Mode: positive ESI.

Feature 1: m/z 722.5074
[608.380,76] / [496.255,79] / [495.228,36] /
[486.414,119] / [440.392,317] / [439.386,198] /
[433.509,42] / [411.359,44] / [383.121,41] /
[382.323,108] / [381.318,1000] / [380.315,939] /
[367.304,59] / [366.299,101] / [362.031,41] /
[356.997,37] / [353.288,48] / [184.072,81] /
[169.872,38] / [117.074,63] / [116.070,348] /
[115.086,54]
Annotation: Low-mass fragments fit 116.070 C5H10NO2+, 115.086 C5H11N2O+. Retention time: 21.6 min.

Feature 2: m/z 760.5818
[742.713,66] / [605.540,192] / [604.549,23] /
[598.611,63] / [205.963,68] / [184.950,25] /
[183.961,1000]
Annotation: The ion is C42H83NO8P+. Some main peaks are unassigned, so the spectrum may be mixed. Retention time: 21.2 min.

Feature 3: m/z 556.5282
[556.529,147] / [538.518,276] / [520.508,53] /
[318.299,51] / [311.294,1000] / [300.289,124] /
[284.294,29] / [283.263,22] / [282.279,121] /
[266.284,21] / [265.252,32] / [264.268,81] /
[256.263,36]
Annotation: C34H70NO4+; most likely C34H69NO4 as [M+H]+. No structure assigned. Class: Sphingolipids. (p = 0.75). Retention time: 20.2 min.
Annotated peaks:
556.529 C34H70NO4+ precursor
538.518 C34H68NO3+ loss of H2O
520.508 C34H66NO2+ loss of 2 H2O
318.299 C18H40NO3+
311.294 C20H39O2+
300.289 C18H38NO2+
282.279 C18H36NO+
264.268 C18H34N+

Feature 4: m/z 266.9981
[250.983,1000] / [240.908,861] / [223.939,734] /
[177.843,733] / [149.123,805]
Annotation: Reads as inorganic or metal-containing ion. (p = 0.65). Retention time: 19.1 min.

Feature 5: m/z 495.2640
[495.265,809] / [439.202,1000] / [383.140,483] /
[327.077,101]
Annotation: [M+H]+ of C30H39O4P; best candidate, uncertain: tris(4-tert-butylphenyl) phosphate, CC(C)(C)c1ccc(OP(=O)(Oc2ccc(C(C)(C)C)cc2)Oc2ccc(C(C)(C)C)cc2)cc1. Class: Organic phosphoric acids and derivatives. (p = 0.54). Retention time: 21.5 min.
Possible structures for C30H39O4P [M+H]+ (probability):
tris(4-tert-butylphenyl) phosphate, CC(C)(C)c1ccc(OP(=O)(Oc2ccc(C(C)(C)C)cc2)Oc2ccc(C(C)(C)C)cc2)cc1 (0.54)
Tris(tert-butylphenyl) phosphate, CC(C)(C)c1ccccc1OP(=O)(Oc1ccccc1C(C)(C)C)Oc1ccccc1C(C)(C)C (0.09)
tris[4-(2-methylpropyl)phenyl] phosphate, CC(C)Cc1ccc(OP(=O)(Oc2ccc(CC(C)C)cc2)Oc2ccc(CC(C)C)cc2)cc1 (0.06)
something else (0.31)
Annotated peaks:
495.265 C30H40O4P+ precursor
439.202 C26H32O4P+ loss of C4H8
383.140 C22H24O4P+
327.077 C18H16O4P+

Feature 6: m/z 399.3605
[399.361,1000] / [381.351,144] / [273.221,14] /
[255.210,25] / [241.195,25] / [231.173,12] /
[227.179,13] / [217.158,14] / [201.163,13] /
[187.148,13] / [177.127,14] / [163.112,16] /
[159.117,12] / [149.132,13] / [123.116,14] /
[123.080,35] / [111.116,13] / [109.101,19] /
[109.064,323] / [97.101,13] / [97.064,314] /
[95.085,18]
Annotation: [M+H]+ of C28H46O; best candidate, uncertain: campest-4-en-3-one, CC(C)C(C)CCC(C)C1CCC2C3CCC4=CC(=O)CCC4(C)C3CCC12C. Class: Steroids and steroid derivatives. (p = 0.68). Retention time: 19.5 min.
Possible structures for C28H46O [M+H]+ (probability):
campest-4-en-3-one, CC(C)C(C)CCC(C)C1CCC2C3CCC4=CC(=O)CCC4(C)C3CCC12C (0.68)
CCC(C)CCCC(C)C1CCC2C3CCC4=CC(=O)CCC4(C)C3CCC12C (0.03)
something else (0.29)
Annotated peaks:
399.361 C28H47O+ precursor
381.351 C28H45+ loss of H2O
273.221 C19H29O+
255.210 C19H27+
241.195 C18H25+
227.179 C17H23+
217.158 C15H21O+
201.163 C15H21+
177.127 C12H17O+
163.112 C11H15O+
123.116 C9H15+
123.080 C8H11O+
111.116 C8H15+
109.101 C8H13+
109.064 C7H9O+
97.064 C6H9O+
95.085 C7H11+

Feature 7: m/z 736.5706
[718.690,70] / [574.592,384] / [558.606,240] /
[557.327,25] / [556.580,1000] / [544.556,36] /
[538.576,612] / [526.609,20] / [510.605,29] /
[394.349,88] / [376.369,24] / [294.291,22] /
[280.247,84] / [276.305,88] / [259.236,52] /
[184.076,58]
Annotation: Ion formula probably C43H78NO8+. (p = 0.54). Retention time: 19.8 min.
Annotated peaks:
574.592 C39H76NO+
556.580 C39H74N+
184.076 C12H10NO+

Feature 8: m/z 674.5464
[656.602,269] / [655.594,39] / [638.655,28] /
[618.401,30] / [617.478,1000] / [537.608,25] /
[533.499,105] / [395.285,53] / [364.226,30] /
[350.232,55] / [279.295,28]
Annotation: C38H77NO6P+; most likely C38H76NO6P as [M+H]+. No structure assigned. A better scan would help confirm this. (p = 0.77). Retention time: 20.2 min.

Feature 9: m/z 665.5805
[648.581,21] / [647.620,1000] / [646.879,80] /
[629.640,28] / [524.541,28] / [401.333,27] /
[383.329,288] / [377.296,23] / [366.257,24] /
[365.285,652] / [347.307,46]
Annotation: The ion is C40H77N2O5+. A better scan would help confirm this. Some main peaks are unassigned, so the spectrum may be mixed. Retention time: 20.4 min.

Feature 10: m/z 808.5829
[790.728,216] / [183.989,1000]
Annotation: Ion formula probably C46H83NO8P+. Retention time: 19.2 min.

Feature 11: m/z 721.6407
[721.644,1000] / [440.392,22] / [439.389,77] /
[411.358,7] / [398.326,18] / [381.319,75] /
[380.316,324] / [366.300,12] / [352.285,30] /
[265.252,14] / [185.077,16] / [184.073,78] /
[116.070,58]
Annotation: Ranked ion formulas (unconfirmed): C44H85N2O5+, score 0.12. Low-mass fragments fit 116.070 C5H10NO2+. Retention time: 21.1 min.

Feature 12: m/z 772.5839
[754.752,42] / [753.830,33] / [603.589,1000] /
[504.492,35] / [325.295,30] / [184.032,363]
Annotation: The ion is C43H83NO8P+. A better scan would help confirm this. Retention time: 21.0 min.

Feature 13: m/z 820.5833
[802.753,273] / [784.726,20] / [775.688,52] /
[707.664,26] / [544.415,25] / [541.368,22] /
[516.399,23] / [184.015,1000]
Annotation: Ion formula probably C47H83NO8P+. (p = 0.51). Retention time: 19.0 min.
Annotated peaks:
184.015 C7H7NO3P+

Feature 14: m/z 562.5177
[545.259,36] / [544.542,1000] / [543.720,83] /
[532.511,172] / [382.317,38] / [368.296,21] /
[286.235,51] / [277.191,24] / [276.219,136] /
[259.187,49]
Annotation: The ion is C36H68NO3+. A better scan would help confirm this. Some main peaks are unassigned, so the spectrum may be mixed. Retention time: 20.7 min.

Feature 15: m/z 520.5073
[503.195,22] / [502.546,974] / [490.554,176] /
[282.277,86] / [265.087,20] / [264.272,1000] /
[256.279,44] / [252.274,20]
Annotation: The ion is C34H66NO2+. Some main peaks are unassigned, so the spectrum may be mixed. Retention time: 21.2 min.

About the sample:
Source given for the study: soil microbial community
Instrument: LTQ Orbitrap Velos Pro
Material: arid grassland soil
Method: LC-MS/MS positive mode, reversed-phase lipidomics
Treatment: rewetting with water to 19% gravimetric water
Time: 90 min after wet-up
Project: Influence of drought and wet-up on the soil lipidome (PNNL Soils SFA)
